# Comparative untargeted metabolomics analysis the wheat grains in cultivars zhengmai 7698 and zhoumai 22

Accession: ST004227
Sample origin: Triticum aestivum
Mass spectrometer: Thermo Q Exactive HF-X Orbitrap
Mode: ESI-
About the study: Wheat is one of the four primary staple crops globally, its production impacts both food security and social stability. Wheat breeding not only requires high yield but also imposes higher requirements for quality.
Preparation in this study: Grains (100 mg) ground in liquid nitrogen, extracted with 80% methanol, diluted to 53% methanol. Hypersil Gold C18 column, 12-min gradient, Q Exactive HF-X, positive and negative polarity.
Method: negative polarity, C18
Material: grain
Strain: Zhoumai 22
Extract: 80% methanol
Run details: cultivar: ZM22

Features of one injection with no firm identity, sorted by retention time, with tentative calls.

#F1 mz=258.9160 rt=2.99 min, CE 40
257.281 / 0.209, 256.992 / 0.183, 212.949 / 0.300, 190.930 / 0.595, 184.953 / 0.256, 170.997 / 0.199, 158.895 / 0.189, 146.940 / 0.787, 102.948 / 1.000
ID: Reads as inorganic or metal-containing ion.

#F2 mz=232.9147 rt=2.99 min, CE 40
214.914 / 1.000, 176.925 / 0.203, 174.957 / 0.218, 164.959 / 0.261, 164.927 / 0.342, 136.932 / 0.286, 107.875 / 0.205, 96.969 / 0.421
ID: Reads as inorganic or metal-containing ion. The spectrum may be mixed.

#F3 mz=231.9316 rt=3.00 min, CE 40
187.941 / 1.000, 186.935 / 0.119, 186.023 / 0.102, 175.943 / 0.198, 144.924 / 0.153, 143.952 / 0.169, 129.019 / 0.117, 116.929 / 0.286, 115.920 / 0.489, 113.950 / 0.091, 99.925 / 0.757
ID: Reads as inorganic or metal-containing ion.

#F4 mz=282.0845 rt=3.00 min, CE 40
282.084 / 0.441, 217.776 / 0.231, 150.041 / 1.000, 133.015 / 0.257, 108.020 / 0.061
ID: Likely Guanosine, Nc1nc2c(ncn2C2OC(CO)C(O)C2O)c(=O)[nH]1 (C10H13N5O5, [M-H]-).
Possible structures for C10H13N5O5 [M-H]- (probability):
  0.81 Guanosine, Nc1nc2c(ncn2C2OC(CO)C(O)C2O)c(=O)[nH]1
  0.19 not listed
Peak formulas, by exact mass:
  m/z 108.020 C4H2N3O-
  m/z 150.041 C5H4N5O-
  m/z 282.084 C10H12N5O5- (precursor)

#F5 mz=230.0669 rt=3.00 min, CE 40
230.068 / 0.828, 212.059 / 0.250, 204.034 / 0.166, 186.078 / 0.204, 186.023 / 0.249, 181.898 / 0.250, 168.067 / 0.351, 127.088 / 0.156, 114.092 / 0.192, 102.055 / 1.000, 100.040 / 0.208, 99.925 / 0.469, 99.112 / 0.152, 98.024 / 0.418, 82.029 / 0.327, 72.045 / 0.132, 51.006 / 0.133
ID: Losses from the precursor: C5H8O4 to 98.024. Formula: undetermined. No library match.

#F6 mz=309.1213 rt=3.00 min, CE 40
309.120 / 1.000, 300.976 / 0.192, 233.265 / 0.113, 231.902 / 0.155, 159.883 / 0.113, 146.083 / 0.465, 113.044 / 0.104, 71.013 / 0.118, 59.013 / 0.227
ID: Formula: undetermined. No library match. The spectrum may be mixed.

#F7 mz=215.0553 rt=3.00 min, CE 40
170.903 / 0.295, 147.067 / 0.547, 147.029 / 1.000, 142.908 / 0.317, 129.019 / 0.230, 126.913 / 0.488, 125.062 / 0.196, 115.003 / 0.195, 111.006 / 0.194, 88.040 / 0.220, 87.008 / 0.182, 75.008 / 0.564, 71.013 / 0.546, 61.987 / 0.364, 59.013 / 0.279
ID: Formula: undetermined. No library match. The spectrum may be mixed.

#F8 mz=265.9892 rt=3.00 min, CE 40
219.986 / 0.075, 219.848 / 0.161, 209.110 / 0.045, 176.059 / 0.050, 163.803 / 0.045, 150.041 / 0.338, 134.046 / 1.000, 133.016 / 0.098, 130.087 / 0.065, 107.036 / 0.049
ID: Formula: undetermined. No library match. The spectrum may be mixed.
